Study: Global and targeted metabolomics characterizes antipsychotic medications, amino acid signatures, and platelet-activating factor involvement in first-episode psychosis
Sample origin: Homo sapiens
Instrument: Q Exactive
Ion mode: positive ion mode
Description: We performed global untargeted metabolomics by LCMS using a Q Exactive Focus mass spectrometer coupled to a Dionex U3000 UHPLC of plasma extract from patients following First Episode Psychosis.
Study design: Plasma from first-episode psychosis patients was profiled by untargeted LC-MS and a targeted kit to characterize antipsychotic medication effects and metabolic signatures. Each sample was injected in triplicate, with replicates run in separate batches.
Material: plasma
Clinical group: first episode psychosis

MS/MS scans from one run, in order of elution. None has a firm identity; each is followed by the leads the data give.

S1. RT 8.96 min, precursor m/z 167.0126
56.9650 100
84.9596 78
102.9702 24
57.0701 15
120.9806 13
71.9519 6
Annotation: Likely inorganic or metal-containing ion. (p = 0.80)

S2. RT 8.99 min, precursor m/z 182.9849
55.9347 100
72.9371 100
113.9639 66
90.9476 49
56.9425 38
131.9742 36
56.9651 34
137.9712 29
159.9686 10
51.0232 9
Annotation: Likely inorganic or metal-containing ion. (p = 0.80)

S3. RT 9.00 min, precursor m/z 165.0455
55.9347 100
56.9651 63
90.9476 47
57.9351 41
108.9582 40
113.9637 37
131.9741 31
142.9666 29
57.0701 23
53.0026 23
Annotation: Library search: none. No formula scored well.

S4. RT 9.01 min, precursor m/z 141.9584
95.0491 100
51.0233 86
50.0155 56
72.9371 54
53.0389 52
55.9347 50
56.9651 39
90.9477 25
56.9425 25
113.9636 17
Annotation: Probably not a sample metabolite as such: iron adduct ion, FeC3H4NO2+. (p = 0.97)

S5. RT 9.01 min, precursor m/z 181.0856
181.0858 100 <C10H13O3+ precursor>
56.9651 41
65.0388 25 <C5H5+ loss of C5H8O3>
163.0758 16 <C10H11O2+ loss of H2O>
55.0545 9 <C4H7+ loss of C6H6O3>
50.0155 9 <C4H2+•>
71.0493 9 <C4H7O+ loss of C6H6O2>
139.0389 8 <C7H7O3+ loss of C3H6>
67.0546 6 <C5H7+ loss of C5H6O3>
51.0233 6 <C4H3+ loss of C6H10O3>
Annotation: Likely formula C10H12O3 ([M+H]+, ion C10H13O3+). (p = 0.84).
Possible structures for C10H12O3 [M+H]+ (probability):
  1-(2,4-Dihydroxyphenyl)-1-butanone, CCCC(=O)c1ccc(O)cc1O (41%)
  CCCC(=O)c1ccc(=O)oc1C (in silico) (3%)
  2-propyl-3-hydroxyethylenepyran-4-one, CCCc1occc(=O)c1C=CO (3%)
  6-((1'S,2'R)-2'-propyloxiran-1-yl)-2H-pyran-2-one, CCCC1OC1c1cccc(=O)o1 (3%)
  none of these (50%)

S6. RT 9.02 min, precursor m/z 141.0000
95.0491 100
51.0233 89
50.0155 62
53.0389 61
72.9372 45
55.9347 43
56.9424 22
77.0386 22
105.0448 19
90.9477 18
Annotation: The ion is C6H5O2S+. Some main peaks are unassigned, so the spectrum may be mixed.

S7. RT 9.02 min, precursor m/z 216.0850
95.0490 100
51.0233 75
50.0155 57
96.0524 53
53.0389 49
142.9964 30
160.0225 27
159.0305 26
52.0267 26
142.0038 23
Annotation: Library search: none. No formula scored well. Neutral losses: C4H8 to 160.0225. Low-mass fragments fit 95.0490 C6H7O+, 53.0389 C4H5+, 51.0233 C4H3+.

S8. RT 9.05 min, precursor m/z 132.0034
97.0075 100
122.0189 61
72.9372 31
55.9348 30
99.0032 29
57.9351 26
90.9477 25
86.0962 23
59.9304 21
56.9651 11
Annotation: Likely inorganic or metal-containing ion. A better scan would help confirm this. (p = 0.78)

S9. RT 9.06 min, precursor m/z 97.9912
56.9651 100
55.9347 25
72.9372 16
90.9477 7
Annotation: Likely inorganic or metal-containing ion. (p = 0.80)

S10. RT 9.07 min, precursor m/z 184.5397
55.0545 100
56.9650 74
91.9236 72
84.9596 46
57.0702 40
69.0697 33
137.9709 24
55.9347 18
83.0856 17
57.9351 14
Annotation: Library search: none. No formula scored well.

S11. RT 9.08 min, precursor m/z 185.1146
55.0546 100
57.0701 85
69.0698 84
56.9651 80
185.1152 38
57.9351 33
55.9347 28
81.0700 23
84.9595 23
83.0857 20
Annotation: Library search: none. Ranked ion formulas (unconfirmed): C8H18NaO3+ (61% of fragment height). Low-mass fragments fit 57.0701 C4H9+.

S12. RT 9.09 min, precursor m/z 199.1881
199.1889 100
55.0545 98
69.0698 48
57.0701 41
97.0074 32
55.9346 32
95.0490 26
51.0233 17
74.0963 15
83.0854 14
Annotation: Likely formula C12H23NO ([M+H]+, ion C12H24NO+). The selected precursor is its M+1 isotope peak. (p = 0.86)

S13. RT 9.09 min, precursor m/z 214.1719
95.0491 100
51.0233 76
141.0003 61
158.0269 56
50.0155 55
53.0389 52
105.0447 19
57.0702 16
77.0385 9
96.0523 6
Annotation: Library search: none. No formula scored well.

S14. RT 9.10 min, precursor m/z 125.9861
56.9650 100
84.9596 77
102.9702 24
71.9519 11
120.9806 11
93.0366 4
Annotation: Likely inorganic or metal-containing ion. (p = 0.80)

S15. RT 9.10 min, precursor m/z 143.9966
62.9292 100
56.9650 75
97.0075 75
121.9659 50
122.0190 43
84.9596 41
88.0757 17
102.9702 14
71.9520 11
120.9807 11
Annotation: Likely inorganic or metal-containing ion. A better scan would help confirm this. (p = 0.78)

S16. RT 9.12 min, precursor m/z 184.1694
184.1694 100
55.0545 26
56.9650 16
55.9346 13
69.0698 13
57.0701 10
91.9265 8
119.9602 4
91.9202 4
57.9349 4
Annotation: Best ion formula, uncertain: C11H22NO+.

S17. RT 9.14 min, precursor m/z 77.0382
51.0233 100 <C4H3+ loss of C2H2>
50.0155 58 <C4H2+•>
55.9347 16
77.0386 16 <C6H5+ precursor>
53.0389 12
72.9371 10
53.0024 5
Annotation: Best ion formula, uncertain: C6H5+. (p = 0.67)

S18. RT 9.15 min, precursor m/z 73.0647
55.0545 100 <C4H7+ loss of H2O>
73.0648 18 <C4H9O+ precursor>
60.9579 5
53.0026 4
Annotation: Likely formula C4H8O ([M+H]+, ion C4H9O+). (p = 0.95).
Possible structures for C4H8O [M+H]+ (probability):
  Tetrahydrofuran, C1CCOC1 (34%)
  Butanone, CCC(C)=O (8%)
  2-methylpropanal, CC(C)C=O (6%)
  Cyclobutanol, OC1CCC1 (3%)
  none of these (49%)

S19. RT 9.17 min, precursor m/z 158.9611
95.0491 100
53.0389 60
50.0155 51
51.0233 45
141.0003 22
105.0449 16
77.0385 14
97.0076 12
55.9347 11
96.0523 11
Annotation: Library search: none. No formula scored well.

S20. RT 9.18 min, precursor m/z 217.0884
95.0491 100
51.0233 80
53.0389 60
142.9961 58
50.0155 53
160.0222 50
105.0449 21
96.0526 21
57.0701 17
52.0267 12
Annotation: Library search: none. Ranked ion formulas (unconfirmed): C10H17O3S+ (54% of fragment height). Low-mass fragments fit 95.0491 C6H7O+, 57.0701 C4H9+, 53.0389 C4H5+, 51.0233 C4H3+.

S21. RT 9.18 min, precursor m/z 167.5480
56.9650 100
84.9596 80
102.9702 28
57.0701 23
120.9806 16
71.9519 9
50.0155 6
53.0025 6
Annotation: Likely inorganic or metal-containing ion. (p = 0.80)

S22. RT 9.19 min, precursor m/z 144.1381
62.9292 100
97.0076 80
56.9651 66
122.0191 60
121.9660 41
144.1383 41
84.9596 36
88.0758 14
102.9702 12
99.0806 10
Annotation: Likely formula C8H17NO ([M+H]+, ion C8H18NO+). Some main peaks are unassigned, so the spectrum may be mixed.

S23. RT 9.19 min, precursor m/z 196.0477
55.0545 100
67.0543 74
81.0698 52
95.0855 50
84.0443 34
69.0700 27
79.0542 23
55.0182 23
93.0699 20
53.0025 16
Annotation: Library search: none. No formula scored well. Low-mass fragments fit 84.0443 C4H6NO+, 55.0182 C3H3O+. Possible markers: 84.0443 (glutamate or glutamine fragment).

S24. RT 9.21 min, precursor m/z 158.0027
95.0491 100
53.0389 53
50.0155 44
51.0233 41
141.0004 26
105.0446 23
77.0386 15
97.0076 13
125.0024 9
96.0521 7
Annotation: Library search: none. No formula scored well. Low-mass fragments fit 51.0233 C4H3+.

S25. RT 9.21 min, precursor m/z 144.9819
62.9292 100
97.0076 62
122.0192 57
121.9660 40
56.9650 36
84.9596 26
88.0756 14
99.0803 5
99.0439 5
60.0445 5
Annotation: Likely inorganic or metal-containing ion. A better scan would help confirm this. (p = 0.78)

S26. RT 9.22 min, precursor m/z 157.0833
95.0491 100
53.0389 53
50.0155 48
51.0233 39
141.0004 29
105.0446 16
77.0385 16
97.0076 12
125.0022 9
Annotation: Best ion formula, uncertain: C6H14NaO3+. This spectrum alone may not be enough to confirm it.

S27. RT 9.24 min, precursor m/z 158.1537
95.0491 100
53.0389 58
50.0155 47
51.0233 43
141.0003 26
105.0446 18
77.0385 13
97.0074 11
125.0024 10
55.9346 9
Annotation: Best ion formula, uncertain: C9H20NO+. This spectrum alone may not be enough to confirm it.

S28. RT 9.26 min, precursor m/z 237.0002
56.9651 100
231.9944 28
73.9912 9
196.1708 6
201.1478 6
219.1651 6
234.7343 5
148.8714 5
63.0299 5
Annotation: Probably not a sample metabolite as such: calcium adduct ion, CaC8H9N2O2S+. (p = 0.56)

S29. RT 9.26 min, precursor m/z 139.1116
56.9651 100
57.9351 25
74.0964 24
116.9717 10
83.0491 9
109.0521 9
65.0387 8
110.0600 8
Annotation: Best ion formula, uncertain: C9H15O+. Some main peaks are unassigned, so the spectrum may be mixed.

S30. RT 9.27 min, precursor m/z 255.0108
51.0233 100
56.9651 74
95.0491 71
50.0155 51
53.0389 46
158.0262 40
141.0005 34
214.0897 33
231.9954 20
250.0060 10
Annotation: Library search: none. No formula scored well. Low-mass fragments fit 53.0389 C4H5+, 51.0233 C4H3+.

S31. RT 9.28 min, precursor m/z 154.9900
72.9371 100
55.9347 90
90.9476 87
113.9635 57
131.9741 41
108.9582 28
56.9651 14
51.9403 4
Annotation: Likely inorganic or metal-containing ion. (p = 0.80)

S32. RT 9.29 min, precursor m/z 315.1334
85.0283 100 <C4H5O2+>
315.1335 67 <C17H19N2O4+ precursor>
60.0809 15 <C3H10N+>
55.0182 8 <C3H3O+>
65.0387 8 <C5H5+>
86.0317 4
Annotation: The ion is C17H19N2O4+. A better scan would help confirm this. (p = 0.96)

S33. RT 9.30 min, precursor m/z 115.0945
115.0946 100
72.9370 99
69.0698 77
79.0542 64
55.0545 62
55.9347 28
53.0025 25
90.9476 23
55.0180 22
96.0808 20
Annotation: The ion is C6H12NO+. The selected precursor is its M+1 isotope peak. (p = 0.98)

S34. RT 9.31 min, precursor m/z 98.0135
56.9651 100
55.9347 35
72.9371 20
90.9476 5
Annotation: Likely inorganic or metal-containing ion. (p = 0.80)
